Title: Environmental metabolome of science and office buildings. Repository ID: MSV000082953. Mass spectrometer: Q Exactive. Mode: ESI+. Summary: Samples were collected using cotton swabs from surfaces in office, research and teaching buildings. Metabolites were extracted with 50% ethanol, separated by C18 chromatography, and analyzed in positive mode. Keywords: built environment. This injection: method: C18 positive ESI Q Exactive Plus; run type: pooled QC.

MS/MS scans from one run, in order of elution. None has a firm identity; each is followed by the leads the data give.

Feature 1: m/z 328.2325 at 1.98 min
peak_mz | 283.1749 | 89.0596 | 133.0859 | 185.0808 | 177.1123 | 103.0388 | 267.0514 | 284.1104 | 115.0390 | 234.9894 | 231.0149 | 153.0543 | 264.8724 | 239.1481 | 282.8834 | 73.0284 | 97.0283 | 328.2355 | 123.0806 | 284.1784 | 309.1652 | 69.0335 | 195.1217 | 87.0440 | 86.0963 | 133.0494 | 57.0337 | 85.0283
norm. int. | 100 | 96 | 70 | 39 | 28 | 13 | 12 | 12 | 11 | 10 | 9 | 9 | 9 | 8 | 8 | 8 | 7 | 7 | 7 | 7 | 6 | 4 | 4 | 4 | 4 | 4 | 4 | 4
ion | C12H27O7+ | C4H9O2+ | C6H13O3+ | - | C8H17O4+ | C4H7O3+ | - | - | C5H7O3+ | - | - | C8H9O3+ | - | C10H23O6+ | - | C3H5O2+ | C5H5O2+ | C14H34NO7+ (precursor) | C8H11O+ | - | - | C4H5O+ | C8H19O5+ | C4H7O2+ | - | - | - | -
Ion formula probably C14H34NO7+. Confidence 0.66.
Candidates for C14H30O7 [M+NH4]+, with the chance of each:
  CCOCCOCCOCCOCCOCCOCCO: 0.19
  CCC(O)COCCOCCOCCOCCOCCO: 0.08
  other: 0.73

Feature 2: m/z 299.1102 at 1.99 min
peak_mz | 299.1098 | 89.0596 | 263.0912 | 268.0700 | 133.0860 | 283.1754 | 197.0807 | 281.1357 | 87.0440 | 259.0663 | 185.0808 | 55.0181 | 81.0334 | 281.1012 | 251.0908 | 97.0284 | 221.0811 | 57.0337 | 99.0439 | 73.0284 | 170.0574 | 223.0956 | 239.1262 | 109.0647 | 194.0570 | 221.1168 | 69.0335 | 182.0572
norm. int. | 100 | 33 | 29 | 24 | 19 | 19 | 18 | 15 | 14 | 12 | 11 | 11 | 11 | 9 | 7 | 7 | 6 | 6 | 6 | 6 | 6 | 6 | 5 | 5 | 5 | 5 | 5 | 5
ion | C12H20NaO7+ (precursor) | C4H9O2+ | - | - | C6H13O3+ | - | C10H13O4+ | - | C4H7O2+ | - | C9H13O4+ | C3H3O+ | C5H5O+ | - | - | C5H5O2+ | C12H13O4+ | C3H5O+ | C5H7O2+ | C3H5O2+ | C8H10O4+• | C12H15O4+ | - | C7H9O+ | C10H10O4+• | - | C4H5O+ | C9H10O4+•
Ion formula probably C12H20NaO7+. Another ion of the same compound would help confirm this. Confidence 0.70.

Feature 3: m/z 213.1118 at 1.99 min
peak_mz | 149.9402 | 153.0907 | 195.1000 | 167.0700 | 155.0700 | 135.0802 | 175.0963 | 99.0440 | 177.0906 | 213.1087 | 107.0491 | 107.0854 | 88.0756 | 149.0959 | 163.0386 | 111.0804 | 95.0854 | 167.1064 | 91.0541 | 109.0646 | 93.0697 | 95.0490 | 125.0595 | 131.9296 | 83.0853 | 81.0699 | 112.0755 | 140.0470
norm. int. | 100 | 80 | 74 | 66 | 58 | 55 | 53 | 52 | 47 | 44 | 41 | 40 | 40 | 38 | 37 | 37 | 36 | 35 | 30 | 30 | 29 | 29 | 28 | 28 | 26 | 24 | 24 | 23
Losses from the precursor: 2 H2O to 177.0906, C2H6O to 167.0700, C2H4O2 to 153.0907, CH2O2 + H2O to 149.0959. Small ions: 155.0700 C8H11O3+, 149.0959 C10H13O+, 135.0802 C9H11O+, 125.0595 C7H9O2+, 111.0804 C7H11O+, 109.0646 C7H9O+, 107.0854 C8H11+, 107.0491 C7H7O+, 99.0440 C5H7O2+, 95.0854 C7H11+, 95.0490 C6H7O+, 93.0697 C7H9+, 91.0541 C7H7+, 88.0756 C4H10NO+, 83.0853 C6H11+, 81.0699 C6H9+. Possible markers: 91.0541 (benzyl or tropylium).

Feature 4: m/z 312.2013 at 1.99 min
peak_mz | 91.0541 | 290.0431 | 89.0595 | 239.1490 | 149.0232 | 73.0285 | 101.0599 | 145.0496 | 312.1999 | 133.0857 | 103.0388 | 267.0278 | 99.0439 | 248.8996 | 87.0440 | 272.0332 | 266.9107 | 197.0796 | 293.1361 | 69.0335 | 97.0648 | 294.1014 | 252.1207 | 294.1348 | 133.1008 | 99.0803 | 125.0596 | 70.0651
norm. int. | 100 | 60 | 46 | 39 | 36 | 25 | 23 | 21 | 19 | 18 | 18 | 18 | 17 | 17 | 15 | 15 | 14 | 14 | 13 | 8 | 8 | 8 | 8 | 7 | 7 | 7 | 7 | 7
ion | C7H7+ | - | C4H9O2+ | C10H23O6+ | - | C3H5O2+ | C5H9O2+ | C6H9O4+ | C13H30NO7+ (precursor) | C6H13O3+ | C4H7O3+ | - | C5H7O2+ | - | C4H7O2+ | - | - | - | - | C4H5O+ | C6H9O+ | - | - | - | C10H13+ | C6H11O+ | C7H9O2+ | -
C13H30NO7+; most likely C13H26O7 as [M+NH4]+. No structure assigned. A better scan would help confirm this. Confidence 0.72.

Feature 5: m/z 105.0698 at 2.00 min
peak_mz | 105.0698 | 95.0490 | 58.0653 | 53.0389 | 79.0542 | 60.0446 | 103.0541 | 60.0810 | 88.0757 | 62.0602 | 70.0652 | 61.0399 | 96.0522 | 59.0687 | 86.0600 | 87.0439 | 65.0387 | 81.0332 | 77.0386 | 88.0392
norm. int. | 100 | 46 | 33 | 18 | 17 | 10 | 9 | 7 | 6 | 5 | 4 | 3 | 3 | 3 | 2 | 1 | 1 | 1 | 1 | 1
Composition C8H9+; not identified further.

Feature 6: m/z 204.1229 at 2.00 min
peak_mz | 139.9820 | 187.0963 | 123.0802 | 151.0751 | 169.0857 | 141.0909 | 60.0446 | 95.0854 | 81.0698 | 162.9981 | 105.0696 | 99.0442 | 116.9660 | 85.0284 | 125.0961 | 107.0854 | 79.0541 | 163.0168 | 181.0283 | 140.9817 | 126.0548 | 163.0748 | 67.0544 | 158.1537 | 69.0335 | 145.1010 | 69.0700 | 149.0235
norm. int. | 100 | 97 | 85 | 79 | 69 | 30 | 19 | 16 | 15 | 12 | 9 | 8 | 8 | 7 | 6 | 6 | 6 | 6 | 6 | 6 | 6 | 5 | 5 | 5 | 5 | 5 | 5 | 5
ion | - | C9H15O4+ | C8H11O+ | C9H11O2+ | C9H13O3+ | C8H13O2+ | - | C7H11+ | C6H9+ | - | C8H9+ | C5H7O2+ | - | C4H5O2+ | C8H13O+ | C8H11+ | C6H7+ | - | - | - | - | - | C5H7+ | - | C4H5O+ | - | C5H9+ | -
C9H18NO4+; most likely C9H14O4 as [M+NH4]+. No structure assigned. Confidence 0.96.

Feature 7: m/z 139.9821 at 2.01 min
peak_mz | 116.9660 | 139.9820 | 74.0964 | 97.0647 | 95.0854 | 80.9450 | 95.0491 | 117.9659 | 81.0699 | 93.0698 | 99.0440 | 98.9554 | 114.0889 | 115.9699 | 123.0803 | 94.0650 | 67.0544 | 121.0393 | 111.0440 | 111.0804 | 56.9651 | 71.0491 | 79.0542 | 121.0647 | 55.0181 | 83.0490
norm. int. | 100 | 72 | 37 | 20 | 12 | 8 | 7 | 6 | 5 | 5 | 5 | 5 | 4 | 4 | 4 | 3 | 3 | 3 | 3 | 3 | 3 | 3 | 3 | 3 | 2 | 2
Unknown.

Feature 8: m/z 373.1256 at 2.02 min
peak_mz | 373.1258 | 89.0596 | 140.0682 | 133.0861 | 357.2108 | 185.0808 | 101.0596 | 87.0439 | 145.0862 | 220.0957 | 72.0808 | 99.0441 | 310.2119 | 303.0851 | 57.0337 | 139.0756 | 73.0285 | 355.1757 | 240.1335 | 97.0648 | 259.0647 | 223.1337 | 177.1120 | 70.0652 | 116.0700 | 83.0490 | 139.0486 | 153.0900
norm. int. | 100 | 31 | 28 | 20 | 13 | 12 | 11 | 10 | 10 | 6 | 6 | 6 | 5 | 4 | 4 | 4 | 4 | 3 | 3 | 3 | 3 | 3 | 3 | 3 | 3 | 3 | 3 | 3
Small ions: 145.0862 C7H13O3+, 139.0756 C8H11O2+, 133.0861 C6H13O3+, 116.0700 C5H10NO2+, 101.0596 C5H9O2+, 99.0441 C5H7O2+, 97.0648 C6H9O+, 89.0596 C4H9O2+, 87.0439 C4H7O2+, 83.0490 C5H7O+, 73.0285 C3H5O2+, 72.0808 C4H10N+, 70.0652 C4H8N+, 57.0337 C3H5O+. Possible markers: 133.0861 (polyethylene glycol unit), 89.0596 (polyethylene glycol unit).

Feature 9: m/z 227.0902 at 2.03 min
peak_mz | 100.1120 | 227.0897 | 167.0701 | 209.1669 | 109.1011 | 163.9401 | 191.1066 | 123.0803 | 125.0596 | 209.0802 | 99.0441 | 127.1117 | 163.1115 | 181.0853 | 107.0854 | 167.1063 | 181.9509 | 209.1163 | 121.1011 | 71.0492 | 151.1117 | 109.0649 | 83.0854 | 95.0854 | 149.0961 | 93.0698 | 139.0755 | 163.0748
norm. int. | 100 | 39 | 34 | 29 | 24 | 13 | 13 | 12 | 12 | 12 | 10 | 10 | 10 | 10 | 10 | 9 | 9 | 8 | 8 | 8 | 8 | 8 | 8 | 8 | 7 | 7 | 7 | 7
C11H15O5+; most likely C11H14O5 as [M+H]+. No structure assigned.

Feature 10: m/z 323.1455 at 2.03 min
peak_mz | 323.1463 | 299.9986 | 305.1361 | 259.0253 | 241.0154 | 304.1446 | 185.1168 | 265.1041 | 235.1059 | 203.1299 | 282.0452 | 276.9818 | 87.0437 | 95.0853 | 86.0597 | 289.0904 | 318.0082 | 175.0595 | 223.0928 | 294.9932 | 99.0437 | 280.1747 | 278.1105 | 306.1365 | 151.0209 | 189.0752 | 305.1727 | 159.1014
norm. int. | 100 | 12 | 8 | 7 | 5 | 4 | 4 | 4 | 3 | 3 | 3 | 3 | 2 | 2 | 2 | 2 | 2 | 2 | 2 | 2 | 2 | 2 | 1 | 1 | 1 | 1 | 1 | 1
Ion formula probably C15H24NaO6+. A better scan would help confirm this.

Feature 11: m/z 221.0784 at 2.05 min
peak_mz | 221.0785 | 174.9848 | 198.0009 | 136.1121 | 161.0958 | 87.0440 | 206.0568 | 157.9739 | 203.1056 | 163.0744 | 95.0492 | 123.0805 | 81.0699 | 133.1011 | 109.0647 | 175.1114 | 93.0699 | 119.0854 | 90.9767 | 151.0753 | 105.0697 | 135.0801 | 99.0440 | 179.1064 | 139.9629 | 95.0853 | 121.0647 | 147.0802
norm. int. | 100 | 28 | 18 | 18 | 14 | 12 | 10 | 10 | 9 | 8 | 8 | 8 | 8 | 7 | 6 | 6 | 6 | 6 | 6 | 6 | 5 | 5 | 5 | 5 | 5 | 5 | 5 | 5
C10H14NaO4+; most likely C10H14O4 as [M+Na]+. No structure assigned.

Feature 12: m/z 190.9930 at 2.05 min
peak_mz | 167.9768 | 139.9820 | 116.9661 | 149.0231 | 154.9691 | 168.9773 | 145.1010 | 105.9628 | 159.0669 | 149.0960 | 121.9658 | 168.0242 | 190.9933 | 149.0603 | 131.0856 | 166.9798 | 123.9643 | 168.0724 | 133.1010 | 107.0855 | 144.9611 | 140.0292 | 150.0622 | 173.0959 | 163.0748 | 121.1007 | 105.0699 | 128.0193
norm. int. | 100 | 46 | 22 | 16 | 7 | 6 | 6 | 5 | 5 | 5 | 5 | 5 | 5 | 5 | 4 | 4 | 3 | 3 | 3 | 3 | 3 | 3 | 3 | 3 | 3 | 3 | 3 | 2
Likely inorganic or metal-containing ion. Confidence 0.80.

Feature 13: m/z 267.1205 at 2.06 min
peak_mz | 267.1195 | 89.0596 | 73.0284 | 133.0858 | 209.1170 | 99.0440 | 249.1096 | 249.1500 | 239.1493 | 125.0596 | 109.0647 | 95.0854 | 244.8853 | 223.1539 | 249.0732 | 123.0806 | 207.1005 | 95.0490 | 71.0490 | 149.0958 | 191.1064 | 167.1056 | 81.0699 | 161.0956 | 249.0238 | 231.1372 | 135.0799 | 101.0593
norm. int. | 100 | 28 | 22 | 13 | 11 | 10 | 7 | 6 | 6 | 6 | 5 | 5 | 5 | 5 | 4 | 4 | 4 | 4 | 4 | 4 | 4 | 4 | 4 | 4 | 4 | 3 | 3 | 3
ion | C12H20NaO5+ (precursor) | C4H9O2+ | C3H5O2+ | C6H13O3+ | C12H17O3+ | C5H7O2+ | C12H18NaO4+ | - | - | C7H9O2+ | C7H9O+ | C7H11+ | - | - | - | C8H11O+ | C12H15O3+ | C6H7O+ | C4H7O+ | C10H13O+ | C12H15O2+ | C10H15O2+ | C6H9+ | C11H13O+ | - | - | C9H11O+ | C5H9O2+
C12H20NaO5+; most likely C12H20O5 as [M+Na]+. No structure assigned. A better scan would help confirm this. Confidence 0.76.

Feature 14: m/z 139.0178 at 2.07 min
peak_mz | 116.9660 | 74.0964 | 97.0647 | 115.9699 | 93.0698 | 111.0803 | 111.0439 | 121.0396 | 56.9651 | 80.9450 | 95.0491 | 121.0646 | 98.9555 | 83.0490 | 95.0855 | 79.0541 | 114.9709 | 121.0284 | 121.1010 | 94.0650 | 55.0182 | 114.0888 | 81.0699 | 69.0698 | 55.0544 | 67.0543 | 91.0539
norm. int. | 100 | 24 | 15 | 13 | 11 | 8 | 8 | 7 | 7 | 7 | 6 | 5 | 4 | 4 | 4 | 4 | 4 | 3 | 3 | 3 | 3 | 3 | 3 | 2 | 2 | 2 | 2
Not annotated.

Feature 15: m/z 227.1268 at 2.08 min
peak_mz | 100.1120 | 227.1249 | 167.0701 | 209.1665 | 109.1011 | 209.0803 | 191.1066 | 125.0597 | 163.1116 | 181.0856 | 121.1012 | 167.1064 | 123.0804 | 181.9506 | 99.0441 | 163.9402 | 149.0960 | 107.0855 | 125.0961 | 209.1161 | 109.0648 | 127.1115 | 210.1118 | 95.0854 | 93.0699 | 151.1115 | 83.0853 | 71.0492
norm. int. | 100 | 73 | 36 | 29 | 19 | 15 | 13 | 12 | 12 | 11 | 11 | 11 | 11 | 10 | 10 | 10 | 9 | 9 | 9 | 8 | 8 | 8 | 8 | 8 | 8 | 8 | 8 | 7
Losses from the precursor: 2 H2O to 191.1066, C2H6O to 181.0856, C2H4O2 to 167.1064, CH2O2 + H2O to 163.1116. Small ions: 163.1116 C11H15O+, 151.1115 C10H15O+, 149.0960 C10H13O+, 127.1115 C8H15O+, 125.0961 C8H13O+, 125.0597 C7H9O2+, 123.0804 C8H11O+, 121.1012 C9H13+, 109.1011 C8H13+, 109.0648 C7H9O+, 107.0855 C8H11+, 99.0441 C5H7O2+, 95.0854 C7H11+, 93.0699 C7H9+, 83.0853 C6H11+, 71.0492 C4H7O+.

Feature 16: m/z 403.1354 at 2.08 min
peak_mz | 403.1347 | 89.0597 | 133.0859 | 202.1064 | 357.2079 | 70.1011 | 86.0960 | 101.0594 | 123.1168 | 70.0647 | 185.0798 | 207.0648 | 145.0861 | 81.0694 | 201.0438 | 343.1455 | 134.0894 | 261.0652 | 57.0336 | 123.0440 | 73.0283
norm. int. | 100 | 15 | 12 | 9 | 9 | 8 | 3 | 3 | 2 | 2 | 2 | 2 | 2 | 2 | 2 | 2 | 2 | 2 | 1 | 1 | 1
Small ions: 145.0861 C7H13O3+, 133.0859 C6H13O3+, 123.1168 C9H15+, 123.0440 C7H7O2+, 101.0594 C5H9O2+, 89.0597 C4H9O2+, 86.0960 C5H12N+, 81.0694 C6H9+, 73.0283 C3H5O2+, 70.0647 C4H8N+, 57.0336 C3H5O+. Possible markers: 133.0859 (polyethylene glycol unit), 89.0597 (polyethylene glycol unit), 86.0960 (leucine or isoleucine immonium).

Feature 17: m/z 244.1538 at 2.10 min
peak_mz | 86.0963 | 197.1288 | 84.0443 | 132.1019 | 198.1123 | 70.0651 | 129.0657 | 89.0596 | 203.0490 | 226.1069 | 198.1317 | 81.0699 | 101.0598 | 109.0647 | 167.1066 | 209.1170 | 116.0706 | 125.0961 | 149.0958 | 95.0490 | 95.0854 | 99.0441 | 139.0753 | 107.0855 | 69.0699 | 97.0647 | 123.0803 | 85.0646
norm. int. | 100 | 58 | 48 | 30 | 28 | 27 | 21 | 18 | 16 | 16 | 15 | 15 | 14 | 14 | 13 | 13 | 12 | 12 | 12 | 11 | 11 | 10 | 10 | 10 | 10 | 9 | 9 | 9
ion | C5H12N+ | - | C4H6NO+ | C6H14NO2+ | C10H16NO3+ | C4H8N+ | - | C4H9O2+ | - | - | - | C6H9+ | C5H9O2+ | C7H9O+ | C10H15O2+ | C12H17O3+ | C5H10NO2+ | C8H13O+ | C10H13O+ | C6H7O+ | C7H11+ | C5H7O2+ | C8H11O2+ | C8H11+ | C5H9+ | C6H9O+ | C8H11O+ | C5H9O+
Ion formula probably C12H22NO4+. Class: Carboxylic acids and derivatives. Confidence 0.81.

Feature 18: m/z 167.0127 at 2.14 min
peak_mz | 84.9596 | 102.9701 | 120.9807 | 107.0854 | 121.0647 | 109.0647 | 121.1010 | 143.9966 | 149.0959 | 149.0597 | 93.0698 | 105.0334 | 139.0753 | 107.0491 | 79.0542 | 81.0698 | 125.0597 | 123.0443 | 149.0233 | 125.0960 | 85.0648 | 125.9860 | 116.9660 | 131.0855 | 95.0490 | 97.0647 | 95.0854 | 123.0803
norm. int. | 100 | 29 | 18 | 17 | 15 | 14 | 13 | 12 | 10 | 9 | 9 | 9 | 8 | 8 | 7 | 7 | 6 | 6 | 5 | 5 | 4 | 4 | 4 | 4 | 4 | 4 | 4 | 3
Likely inorganic or metal-containing ion. A better scan would help confirm this. Confidence 0.78.

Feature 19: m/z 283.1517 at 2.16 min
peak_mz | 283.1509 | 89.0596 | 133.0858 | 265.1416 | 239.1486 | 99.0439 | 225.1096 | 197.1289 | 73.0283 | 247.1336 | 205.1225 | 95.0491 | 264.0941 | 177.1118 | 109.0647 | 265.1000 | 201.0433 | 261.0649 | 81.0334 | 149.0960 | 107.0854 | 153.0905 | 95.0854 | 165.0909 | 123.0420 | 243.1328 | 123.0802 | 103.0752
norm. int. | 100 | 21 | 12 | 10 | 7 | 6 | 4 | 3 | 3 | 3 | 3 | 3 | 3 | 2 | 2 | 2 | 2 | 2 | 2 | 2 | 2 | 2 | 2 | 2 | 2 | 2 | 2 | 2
Tentative formulas, best first: C13H24NaO5+ (score 0.22, explains 70%). Losses from the precursor: H2O to 265.1416. Small ions: 133.0858 C6H13O3+, 123.0802 C8H11O+, 107.0854 C8H11+, 103.0752 C5H11O2+, 99.0439 C5H7O2+, 95.0854 C7H11+, 89.0596 C4H9O2+, 81.0334 C5H5O+, 73.0283 C3H5O2+. Possible markers: 133.0858 (polyethylene glycol unit), 89.0596 (polyethylene glycol unit).
